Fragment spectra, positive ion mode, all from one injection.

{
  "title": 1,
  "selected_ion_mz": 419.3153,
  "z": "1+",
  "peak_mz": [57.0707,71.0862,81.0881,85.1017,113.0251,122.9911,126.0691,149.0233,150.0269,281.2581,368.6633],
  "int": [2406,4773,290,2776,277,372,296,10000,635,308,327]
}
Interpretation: Tentative formulas, best first: C26H43O4+ 0.86. If right, neutral C26H42O4, [M+H]+. If C26H43O4+: assigned ions: 149.0233 C8H5O3+, 85.1017 C6H13+, 71.0862 C5H11+, 57.0707 C4H9+. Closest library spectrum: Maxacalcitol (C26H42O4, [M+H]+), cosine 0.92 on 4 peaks; too weak to name it. Retention time: 7.8 min.

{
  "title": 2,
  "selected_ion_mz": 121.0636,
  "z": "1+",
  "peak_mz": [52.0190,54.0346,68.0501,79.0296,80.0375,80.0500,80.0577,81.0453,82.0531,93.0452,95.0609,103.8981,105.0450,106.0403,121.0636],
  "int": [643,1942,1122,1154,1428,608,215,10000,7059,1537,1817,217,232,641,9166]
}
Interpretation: No confident formula. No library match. Retention time: 7.7 min.

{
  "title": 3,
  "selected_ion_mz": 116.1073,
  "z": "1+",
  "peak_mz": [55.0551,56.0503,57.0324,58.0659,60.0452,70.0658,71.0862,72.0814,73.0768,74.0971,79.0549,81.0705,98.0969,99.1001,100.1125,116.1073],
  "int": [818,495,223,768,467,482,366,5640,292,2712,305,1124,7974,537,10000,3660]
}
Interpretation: Ion formula C6H14NO+; adduct and structure open. Class: Organooxygen compounds. Retention time: 7.6 min.
Peak formulas, by exact mass: 116.1073 C6H14NO+ precursor; 98.0969 C6H12N+ loss of H2O; 81.0705 C6H9+ loss of H2O + NH3; 74.0971 C4H12N+ loss of C2H2O; 72.0814 C4H10N+ loss of C2H4O; 70.0658 C4H8N+ loss of C2H6O; 60.0452 C2H6NO+ loss of C4H8; 58.0659 C3H8N+ loss of C3H6O; 56.0503 C3H6N+ loss of C3H8O; 55.0551 C4H7+ loss of C2H7NO

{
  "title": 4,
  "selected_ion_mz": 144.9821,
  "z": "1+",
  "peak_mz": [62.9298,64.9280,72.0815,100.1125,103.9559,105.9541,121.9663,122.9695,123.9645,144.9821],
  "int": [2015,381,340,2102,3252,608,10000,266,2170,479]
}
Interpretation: Reads as inorganic or metal-containing ion. Retention time: 7.7 min.

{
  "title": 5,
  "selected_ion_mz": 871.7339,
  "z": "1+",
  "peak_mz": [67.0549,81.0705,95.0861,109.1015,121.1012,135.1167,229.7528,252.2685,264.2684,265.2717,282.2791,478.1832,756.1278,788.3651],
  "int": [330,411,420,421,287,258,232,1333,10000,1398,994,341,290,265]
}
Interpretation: Tentative composition C50H99N2O9+. Retention time: 7.4 min.
Peak formulas, by exact mass: 282.2791 C18H36NO+; 264.2684 C18H34N+; 252.2685 C17H34N+; 109.1015 C8H13+; 95.0861 C7H11+; 81.0705 C6H9+

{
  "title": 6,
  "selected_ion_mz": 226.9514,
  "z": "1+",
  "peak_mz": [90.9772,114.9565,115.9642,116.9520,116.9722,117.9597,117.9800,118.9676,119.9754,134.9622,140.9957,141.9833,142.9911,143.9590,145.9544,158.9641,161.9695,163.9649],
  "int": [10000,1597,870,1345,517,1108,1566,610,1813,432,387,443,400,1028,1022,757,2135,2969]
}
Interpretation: Reads as inorganic or metal-containing ion. Retention time: 7.2 min.

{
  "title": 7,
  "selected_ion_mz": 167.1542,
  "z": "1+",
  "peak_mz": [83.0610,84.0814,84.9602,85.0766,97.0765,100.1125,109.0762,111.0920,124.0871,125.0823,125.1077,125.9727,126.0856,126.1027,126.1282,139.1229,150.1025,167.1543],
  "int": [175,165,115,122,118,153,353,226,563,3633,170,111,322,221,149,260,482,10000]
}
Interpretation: Tentative composition C10H19N2+. This scan alone may not settle the call. Retention time: 7.7 min.

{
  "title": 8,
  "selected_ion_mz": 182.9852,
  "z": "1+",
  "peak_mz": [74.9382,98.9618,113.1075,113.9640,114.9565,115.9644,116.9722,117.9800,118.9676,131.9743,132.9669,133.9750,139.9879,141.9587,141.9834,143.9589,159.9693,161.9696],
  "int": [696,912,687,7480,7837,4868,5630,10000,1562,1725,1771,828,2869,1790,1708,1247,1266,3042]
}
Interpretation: Reads as inorganic or metal-containing ion. Retention time: 7.8 min.

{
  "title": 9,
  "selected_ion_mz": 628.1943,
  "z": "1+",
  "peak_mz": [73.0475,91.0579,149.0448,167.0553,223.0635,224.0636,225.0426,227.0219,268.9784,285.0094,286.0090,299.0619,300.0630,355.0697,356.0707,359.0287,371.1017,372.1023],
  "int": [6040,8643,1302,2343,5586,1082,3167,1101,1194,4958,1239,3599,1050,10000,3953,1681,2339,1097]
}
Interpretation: Reads as siloxane background ion. Retention time: 7.3 min.

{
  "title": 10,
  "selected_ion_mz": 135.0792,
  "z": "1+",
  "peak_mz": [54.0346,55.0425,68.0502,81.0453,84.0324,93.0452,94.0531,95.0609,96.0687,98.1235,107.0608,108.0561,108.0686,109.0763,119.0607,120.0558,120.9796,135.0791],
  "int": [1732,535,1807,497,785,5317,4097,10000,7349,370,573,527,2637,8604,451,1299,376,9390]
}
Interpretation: Neutral losses: HCN to 108.0686. No confident formula. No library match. Retention time: 7.8 min.

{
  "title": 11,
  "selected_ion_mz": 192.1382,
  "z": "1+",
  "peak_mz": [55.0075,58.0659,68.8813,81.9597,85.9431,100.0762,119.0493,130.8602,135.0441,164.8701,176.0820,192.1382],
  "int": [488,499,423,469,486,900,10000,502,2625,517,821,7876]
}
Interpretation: Ion formula C12H18NO+; adduct and structure open. This scan alone may not settle the call. Retention time: 7.3 min.
Peak formulas, by exact mass: 192.1382 C12H18NO+ precursor; 119.0493 C8H7O+ loss of C4H11N; 100.0762 C5H10NO+ loss of C7H8; 58.0659 C3H8N+ loss of C9H10O

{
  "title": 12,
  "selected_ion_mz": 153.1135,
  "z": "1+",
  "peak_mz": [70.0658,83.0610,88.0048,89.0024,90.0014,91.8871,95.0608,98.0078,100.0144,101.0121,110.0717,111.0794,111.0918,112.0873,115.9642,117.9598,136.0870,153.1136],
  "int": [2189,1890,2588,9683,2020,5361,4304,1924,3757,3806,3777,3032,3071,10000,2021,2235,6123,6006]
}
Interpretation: Tentative composition C7H13N4+. Retention time: 7.4 min.

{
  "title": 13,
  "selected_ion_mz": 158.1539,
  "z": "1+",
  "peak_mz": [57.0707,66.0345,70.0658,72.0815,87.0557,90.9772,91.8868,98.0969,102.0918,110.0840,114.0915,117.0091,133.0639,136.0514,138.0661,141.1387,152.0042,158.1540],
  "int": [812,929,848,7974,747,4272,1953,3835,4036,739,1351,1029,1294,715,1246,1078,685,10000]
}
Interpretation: Likely formula C9H19NO ([M+H]+, ion C9H20NO+). This scan alone may not settle the call. Retention time: 7.5 min.
Peak formulas, by exact mass: 158.1540 C9H20NO+ precursor; 114.0915 C6H12NO+ loss of C3H8; 102.0918 C5H12NO+ loss of C4H8; 98.0969 C6H12N+ loss of C3H8O; 72.0815 C4H10N+ loss of C5H10O; 70.0658 C4H8N+ loss of C5H12O; 57.0707 C4H9+ loss of C5H11NO

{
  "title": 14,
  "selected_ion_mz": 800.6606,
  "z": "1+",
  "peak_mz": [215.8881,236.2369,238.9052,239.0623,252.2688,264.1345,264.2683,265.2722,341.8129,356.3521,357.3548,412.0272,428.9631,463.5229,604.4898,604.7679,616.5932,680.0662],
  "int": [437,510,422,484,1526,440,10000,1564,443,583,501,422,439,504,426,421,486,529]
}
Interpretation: Tentative composition C46H90NO9+. Retention time: 7.5 min.

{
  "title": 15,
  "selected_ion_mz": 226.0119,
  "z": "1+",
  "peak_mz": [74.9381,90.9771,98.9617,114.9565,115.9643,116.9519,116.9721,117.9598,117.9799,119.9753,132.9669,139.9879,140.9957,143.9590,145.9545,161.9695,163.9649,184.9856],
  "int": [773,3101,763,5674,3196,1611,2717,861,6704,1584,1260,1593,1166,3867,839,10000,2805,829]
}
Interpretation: Reads as inorganic or metal-containing ion. Retention time: 7.5 min.

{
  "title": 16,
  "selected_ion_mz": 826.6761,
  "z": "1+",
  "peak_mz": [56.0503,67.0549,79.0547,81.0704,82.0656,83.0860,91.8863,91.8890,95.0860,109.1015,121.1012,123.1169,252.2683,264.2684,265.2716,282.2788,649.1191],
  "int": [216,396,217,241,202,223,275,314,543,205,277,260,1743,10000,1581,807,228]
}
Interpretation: Likely the lipid HexCer 42:2;O3 (C48H91NO9, [M+H]+). Retention time: 7.5 min.
Peak formulas, by exact mass: 264.2684 C18H34N+; 252.2683 C17H34N+; 95.0860 C7H11+

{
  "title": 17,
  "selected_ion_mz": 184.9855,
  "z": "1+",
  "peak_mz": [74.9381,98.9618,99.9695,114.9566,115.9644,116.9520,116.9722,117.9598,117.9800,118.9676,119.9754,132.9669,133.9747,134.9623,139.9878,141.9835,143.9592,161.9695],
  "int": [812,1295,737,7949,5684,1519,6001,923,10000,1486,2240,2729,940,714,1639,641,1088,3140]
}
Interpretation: Reads as inorganic or metal-containing ion. This scan alone may not settle the call. Retention time: 7.8 min.

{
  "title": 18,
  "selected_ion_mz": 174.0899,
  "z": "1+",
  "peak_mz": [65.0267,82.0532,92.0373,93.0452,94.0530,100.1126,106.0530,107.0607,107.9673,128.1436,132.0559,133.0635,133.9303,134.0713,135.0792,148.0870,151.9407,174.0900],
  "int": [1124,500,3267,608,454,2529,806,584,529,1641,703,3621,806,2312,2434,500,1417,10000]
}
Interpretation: No confident formula. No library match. Retention time: 7.5 min.

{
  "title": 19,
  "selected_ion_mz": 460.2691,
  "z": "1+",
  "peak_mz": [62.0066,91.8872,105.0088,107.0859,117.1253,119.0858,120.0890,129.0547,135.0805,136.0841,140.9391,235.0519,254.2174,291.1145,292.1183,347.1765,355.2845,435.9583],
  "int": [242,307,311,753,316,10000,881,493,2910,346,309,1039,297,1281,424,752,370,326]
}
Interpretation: Tentative composition C26H38NO6+. This scan alone may not settle the call. Retention time: 7.5 min.
Peak formulas, by exact mass: 135.0805 C9H11O+; 129.0547 C6H9O3+; 119.0858 C9H11+; 107.0859 C8H11+

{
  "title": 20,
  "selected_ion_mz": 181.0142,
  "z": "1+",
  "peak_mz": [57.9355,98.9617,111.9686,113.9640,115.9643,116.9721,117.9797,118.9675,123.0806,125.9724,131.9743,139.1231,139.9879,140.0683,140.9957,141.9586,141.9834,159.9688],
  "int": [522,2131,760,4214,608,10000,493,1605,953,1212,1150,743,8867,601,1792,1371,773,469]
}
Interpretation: Reads as inorganic or metal-containing ion. Retention time: 7.4 min.

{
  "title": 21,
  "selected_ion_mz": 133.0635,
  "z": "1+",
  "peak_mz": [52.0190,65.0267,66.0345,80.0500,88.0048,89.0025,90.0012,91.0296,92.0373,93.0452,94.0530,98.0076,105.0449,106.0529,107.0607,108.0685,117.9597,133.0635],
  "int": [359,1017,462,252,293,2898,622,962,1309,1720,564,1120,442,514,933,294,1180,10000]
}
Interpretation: Neutral losses: HCN to 106.0529, C2H7N to 88.0048. No confident formula. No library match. Retention time: 7.8 min.

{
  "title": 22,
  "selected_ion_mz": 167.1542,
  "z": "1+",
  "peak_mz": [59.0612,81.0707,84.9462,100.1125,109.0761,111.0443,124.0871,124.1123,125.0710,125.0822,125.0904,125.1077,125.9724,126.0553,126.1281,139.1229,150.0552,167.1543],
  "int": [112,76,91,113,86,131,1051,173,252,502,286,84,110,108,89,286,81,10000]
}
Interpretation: Tentative composition C10H19N2+. This scan alone may not settle the call. Retention time: 7.3 min.

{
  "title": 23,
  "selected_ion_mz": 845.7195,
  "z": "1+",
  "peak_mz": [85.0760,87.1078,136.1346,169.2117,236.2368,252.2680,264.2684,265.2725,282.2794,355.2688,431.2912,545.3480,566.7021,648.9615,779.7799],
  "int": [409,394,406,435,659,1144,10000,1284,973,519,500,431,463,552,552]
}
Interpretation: Tentative composition C48H97N2O9+. This ion alone may not settle the call. Retention time: 7.6 min.
Peak formulas, by exact mass: 431.2912 C25H39N2O4+; 282.2794 C18H36NO+; 264.2684 C18H34N+; 85.0760 C4H9N2+

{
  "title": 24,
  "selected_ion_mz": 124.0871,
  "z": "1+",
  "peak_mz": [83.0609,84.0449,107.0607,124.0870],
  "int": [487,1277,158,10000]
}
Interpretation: Ion formula C6H10N3+; adduct and structure open. Retention time: 7.3 min.

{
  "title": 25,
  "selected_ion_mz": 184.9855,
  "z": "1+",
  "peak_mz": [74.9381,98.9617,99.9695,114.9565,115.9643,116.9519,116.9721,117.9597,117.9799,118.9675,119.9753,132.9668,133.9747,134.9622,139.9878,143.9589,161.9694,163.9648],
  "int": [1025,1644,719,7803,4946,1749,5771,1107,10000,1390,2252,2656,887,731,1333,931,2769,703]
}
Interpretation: Reads as inorganic or metal-containing ion. This scan alone may not settle the call. Retention time: 7.3 min.

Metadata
Instrument: Q Exactive
Study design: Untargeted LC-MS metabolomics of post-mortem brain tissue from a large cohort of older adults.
Sample metadata: run type: blank
Dataset: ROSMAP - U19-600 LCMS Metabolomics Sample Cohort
